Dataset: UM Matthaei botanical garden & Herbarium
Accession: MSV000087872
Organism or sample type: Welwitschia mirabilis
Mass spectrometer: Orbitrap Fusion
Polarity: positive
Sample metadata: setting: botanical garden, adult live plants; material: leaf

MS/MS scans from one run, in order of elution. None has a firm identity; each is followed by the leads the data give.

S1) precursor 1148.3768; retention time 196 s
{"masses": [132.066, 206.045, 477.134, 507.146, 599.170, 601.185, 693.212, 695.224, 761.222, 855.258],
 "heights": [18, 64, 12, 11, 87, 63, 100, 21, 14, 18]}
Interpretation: By mass alone: 132.066 C5H10NO3+.

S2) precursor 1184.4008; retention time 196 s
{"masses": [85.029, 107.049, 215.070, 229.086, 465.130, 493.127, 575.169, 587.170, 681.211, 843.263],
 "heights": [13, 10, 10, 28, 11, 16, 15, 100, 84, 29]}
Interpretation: The ion is C60H66NO24+. Likely class: 2-arylbenzofuran flavonoids.
Fragment ions: 85.029 C4H5O2+; 107.049 C7H7O+; 215.070 C13H11O3+; 229.086 C14H13O3+; 493.127 C30H21O7+; 843.263 C48H43O14+

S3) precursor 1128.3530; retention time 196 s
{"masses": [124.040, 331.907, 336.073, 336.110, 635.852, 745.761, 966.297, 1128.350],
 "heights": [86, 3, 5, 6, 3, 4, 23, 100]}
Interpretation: Precursor loses C6H10O5 to 966.297. By mass alone: 124.040 C6H6NO2+.

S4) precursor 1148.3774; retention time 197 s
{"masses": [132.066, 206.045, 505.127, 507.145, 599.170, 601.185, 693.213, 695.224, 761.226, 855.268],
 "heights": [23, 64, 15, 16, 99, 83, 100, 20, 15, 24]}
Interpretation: By mass alone: 132.066 C5H10NO3+.

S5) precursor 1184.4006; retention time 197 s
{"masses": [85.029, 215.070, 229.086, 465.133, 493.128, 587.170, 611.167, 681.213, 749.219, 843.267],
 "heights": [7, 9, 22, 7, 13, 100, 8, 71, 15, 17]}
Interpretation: The ion is C60H66NO24+. Likely class: 2-arylbenzofuran flavonoids.
Fragment ions: 85.029 C4H5O2+; 215.070 C13H11O3+; 229.086 C14H13O3+; 465.133 C29H21O6+; 493.128 C30H21O7+

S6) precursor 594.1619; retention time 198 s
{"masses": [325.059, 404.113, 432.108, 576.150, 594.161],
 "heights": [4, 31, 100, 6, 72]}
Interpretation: Precursor loses C6H10O5 to 432.108. Candidate ion formulas, none certain: C30H28NO12+ 0.86. Assuming C30H28NO12+: fragments: 576.150 C30H26NO11+, 432.108 C24H18NO7+, 404.113 C23H18NO6+.

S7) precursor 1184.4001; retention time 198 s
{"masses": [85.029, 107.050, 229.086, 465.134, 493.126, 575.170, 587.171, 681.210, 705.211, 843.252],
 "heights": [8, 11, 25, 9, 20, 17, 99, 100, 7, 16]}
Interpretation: [M+NH4]+ of C60H62O24; a weak lead is OCC1OC(Oc2ccc(C3Oc4cc(O)c5c(c4C3c3cc(O)cc(O)c3)C3C(c4ccc(O)cc4)c4c(O)cc(OC6OC(CO)C(O)C(O)C6O)cc4C3C5c3ccc(OC4OC(CO)C(O)C(O)C4O)cc3)cc2)C(O)C(O)C1O or something close to it. Likely class: 2-arylbenzofuran flavonoids.
Ranked candidates for C60H62O24 [M+NH4]+: OCC1OC(Oc2ccc(C3Oc4cc(O)c5c(c4C3c3cc(O)cc(O)c3)C3C(c4ccc(O)cc4)c4c(O)cc(OC6OC(CO)C(O)C(O)C6O)cc4C3C5c3ccc(OC4OC(CO)C(O)C(O)C4O)cc3)cc2)C(O)C(O)C1O 0.19; OCC1OC(Oc2ccc(C=Cc3cc(O)cc4c3C(c3cc(O)c5c(c3)OC(c3ccc(OC6OC(CO)C(O)C(O)C6O)cc3)C5c3cc(O)cc(O)c3)C(c3ccc(OC5OC(CO)C(O)C(O)C5O)cc3)O4)cc2)C(O)C(O)C1O 0.08; OCC1OC(Oc2ccc(C=Cc3cc(O)c4c(c3)OC(c3ccc(OC5OC(CO)C(O)C(O)C5O)cc3)C4c3cc(O)c4c(c3)OC(c3ccc(OC5OC(CO)C(O)C(O)C5O)cc3)C4c3cc(O)cc(O)c3)cc2)C(O)C(O)C1O 0.06; none of these 0.67
Fragment ions: 85.029 C4H5O2+; 107.050 C7H7O+; 229.086 C14H13O3+; 465.134 C29H21O6+

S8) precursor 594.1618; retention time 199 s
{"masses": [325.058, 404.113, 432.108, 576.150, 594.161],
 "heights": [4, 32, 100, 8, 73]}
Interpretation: Precursor loses C6H10O5 to 432.108. Candidate ion formulas, none certain: C30H28NO12+ 0.85. Assuming C30H28NO12+: fragments: 576.150 C30H26NO11+, 432.108 C24H18NO7+, 404.113 C23H18NO6+.

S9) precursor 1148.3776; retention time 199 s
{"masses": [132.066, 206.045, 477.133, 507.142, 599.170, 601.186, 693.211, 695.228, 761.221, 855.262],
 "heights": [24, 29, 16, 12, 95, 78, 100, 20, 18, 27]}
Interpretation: By mass alone: 132.066 C5H10NO3+.

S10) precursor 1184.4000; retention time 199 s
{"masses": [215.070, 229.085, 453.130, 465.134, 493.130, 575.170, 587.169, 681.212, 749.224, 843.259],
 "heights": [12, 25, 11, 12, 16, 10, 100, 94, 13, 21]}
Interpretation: The ion is C60H66NO24+. Likely class: 2-arylbenzofuran flavonoids.
Fragment ions: 215.070 C13H11O3+; 465.134 C29H21O6+; 493.130 C30H21O7+; 749.224 C42H37O13+

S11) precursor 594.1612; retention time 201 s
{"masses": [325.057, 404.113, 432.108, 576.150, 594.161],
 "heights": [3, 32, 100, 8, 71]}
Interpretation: Precursor loses C6H10O5 to 432.108. Candidate ion formulas, none certain: C30H28NO12+ 0.84. Assuming C30H28NO12+: main product ions: 576.150 C30H26NO11+, 432.108 C24H18NO7+, 404.113 C23H18NO6+.

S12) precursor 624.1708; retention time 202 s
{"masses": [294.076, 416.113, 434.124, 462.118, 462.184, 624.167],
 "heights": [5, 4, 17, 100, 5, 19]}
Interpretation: Precursor loses C6H10O5 to 462.118. Candidate ion formulas, none certain: C24H35NO16P+ 0.09.

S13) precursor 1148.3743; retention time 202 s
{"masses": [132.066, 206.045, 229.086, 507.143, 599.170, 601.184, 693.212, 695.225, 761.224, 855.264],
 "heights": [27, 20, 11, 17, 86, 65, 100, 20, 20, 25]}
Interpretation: By mass alone: 132.066 C5H10NO3+.

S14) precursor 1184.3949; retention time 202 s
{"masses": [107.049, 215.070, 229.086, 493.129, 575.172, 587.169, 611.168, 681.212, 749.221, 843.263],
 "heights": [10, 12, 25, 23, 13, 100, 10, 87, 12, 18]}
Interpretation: The ion is C60H66NO24+. Likely class: 2-arylbenzofuran flavonoids.
Fragment ions: 107.049 C7H7O+; 215.070 C13H11O3+; 229.086 C14H13O3+; 493.129 C30H21O7+; 749.221 C42H37O13+; 843.263 C48H43O14+

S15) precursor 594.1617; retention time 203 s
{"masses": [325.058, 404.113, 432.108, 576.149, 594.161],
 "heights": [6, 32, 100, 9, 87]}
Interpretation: Precursor loses C6H10O5 to 432.108. Candidate ion formulas, none certain: C30H28NO12+ 0.83. Assuming C30H28NO12+: fragments: 576.149 C30H26NO11+, 432.108 C24H18NO7+, 404.113 C23H18NO6+.

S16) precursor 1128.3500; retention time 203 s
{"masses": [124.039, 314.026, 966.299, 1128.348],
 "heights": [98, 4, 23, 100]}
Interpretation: Precursor loses C6H10O5 to 966.299. By mass alone: 124.039 C6H6NO2+.

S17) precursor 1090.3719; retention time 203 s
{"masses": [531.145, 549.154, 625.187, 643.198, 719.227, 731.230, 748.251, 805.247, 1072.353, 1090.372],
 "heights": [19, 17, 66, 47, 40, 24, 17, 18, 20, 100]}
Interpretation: Unassigned.

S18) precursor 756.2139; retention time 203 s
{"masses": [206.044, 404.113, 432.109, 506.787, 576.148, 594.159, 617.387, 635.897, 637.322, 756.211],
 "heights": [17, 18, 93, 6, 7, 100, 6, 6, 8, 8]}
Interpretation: Ion formula probably C36H38NO17+.
Fragment ions: 206.044 C10H8NO4+; 404.113 C23H18NO6+; 432.109 C24H18NO7+; 594.159 C30H28NO12+; 756.211 precursor

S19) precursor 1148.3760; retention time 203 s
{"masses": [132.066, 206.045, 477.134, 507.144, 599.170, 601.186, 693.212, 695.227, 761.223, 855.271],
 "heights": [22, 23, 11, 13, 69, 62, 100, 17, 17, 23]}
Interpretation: By mass alone: 132.066 C5H10NO3+.

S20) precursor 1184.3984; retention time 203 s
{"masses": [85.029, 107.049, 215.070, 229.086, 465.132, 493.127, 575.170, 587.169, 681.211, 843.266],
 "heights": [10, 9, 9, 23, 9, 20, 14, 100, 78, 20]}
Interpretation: The ion is C60H66NO24+. Likely class: 2-arylbenzofuran flavonoids.
Fragment ions: 85.029 C4H5O2+; 107.049 C7H7O+; 215.070 C13H11O3+; 229.086 C14H13O3+; 465.132 C29H21O6+; 493.127 C30H21O7+; 843.266 C48H43O14+

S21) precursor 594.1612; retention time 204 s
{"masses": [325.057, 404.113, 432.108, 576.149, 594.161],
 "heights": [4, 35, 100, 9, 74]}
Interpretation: Precursor loses C6H10O5 to 432.108. Candidate ion formulas, none certain: C30H28NO12+ 0.82. Assuming C30H28NO12+: fragment formulas: 576.149 C30H26NO11+, 432.108 C24H18NO7+, 404.113 C23H18NO6+, 325.057 C14H13O9+.

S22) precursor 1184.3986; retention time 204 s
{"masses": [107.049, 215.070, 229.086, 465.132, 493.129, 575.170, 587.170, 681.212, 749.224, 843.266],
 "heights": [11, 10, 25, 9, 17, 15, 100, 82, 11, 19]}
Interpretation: The ion is C60H66NO24+. Likely class: 2-arylbenzofuran flavonoids.
Fragment ions: 107.049 C7H7O+; 215.070 C13H11O3+; 229.086 C14H13O3+; 465.132 C29H21O6+; 493.129 C30H21O7+; 749.224 C42H37O13+; 843.266 C48H43O14+

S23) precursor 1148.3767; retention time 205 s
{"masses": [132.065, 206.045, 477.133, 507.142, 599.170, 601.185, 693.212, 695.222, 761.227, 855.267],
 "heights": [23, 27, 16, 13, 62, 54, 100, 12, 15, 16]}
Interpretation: By mass alone: 132.065 C5H10NO3+.

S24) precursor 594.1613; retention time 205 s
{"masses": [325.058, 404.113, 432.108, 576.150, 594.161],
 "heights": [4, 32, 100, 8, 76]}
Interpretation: Precursor loses C6H10O5 to 432.108. Candidate ion formulas, none certain: C30H28NO12+ 0.84. Assuming C30H28NO12+: assigned ions: 576.150 C30H26NO11+, 432.108 C24H18NO7+, 404.113 C23H18NO6+.

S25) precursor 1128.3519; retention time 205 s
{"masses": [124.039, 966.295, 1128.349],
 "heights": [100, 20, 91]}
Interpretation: Precursor loses C6H10O5 to 966.295. By mass alone: 124.039 C6H6NO2+.

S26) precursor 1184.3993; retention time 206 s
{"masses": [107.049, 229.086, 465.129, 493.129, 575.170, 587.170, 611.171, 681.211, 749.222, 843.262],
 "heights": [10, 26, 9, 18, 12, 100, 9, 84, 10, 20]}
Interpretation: The ion is C60H66NO24+. Likely class: 2-arylbenzofuran flavonoids.
Fragment ions: 107.049 C7H7O+; 229.086 C14H13O3+; 493.129 C30H21O7+; 749.222 C42H37O13+; 843.262 C48H43O14+

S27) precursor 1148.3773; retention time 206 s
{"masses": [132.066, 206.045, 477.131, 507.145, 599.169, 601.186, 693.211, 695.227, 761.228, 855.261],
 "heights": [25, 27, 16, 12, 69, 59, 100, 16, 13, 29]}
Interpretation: By mass alone: 132.066 C5H10NO3+.

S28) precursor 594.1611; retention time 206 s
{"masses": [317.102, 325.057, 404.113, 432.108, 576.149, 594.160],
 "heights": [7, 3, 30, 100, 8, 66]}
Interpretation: Precursor loses C6H10O5 to 432.108. Candidate ion formulas, none certain: C30H28NO12+ 0.84. Assuming C30H28NO12+: fragment formulas: 576.149 C30H26NO11+, 432.108 C24H18NO7+, 404.113 C23H18NO6+, 317.102 C17H17O6+.

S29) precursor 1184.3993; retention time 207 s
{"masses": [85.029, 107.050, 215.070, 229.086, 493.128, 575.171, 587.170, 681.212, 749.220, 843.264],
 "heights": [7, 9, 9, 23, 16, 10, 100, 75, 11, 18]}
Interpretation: The ion is C60H66NO24+. Likely class: 2-arylbenzofuran flavonoids.
Fragment ions: 85.029 C4H5O2+; 107.050 C7H7O+; 215.070 C13H11O3+; 229.086 C14H13O3+; 493.128 C30H21O7+; 749.220 C42H37O13+; 843.264 C48H43O14+

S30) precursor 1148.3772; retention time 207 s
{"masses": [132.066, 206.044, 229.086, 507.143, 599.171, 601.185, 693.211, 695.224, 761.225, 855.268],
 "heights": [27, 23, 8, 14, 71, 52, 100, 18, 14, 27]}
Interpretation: By mass alone: 132.066 C5H10NO3+.

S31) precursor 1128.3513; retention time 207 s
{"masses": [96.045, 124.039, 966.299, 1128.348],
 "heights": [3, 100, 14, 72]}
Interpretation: Precursor loses C6H10O5 to 966.299. By mass alone: 124.039 C6H6NO2+.

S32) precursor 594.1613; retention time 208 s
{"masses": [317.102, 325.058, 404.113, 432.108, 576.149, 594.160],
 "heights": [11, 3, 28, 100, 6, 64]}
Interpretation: Precursor loses C6H10O5 to 432.108. Candidate ion formulas, none certain: C30H28NO12+ 0.85. The first would be C30H27NO12 as [M+H]+. Assuming C30H28NO12+: peaks explained: 576.149 C30H26NO11+, 432.108 C24H18NO7+, 404.113 C23H18NO6+, 317.102 C17H17O6+.

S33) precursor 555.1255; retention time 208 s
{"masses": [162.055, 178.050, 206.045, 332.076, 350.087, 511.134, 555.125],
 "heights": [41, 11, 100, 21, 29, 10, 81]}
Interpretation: Candidate ion formulas, none certain: C26H23N2O12+ 0.68. Assuming C26H23N2O12+: fragment formulas: 511.134 C25H23N2O10+, 350.087 C16H16NO8+, 332.076 C16H14NO7+, 206.045 C10H8NO4+, 178.050 C9H8NO3+, 162.055 C9H8NO2+.

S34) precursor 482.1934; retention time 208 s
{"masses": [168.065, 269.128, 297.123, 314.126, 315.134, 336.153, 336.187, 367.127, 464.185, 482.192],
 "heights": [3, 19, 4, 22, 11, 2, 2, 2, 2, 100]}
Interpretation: Candidate ion formulas, none certain: C20H33N3NaO7S+ 0.19.
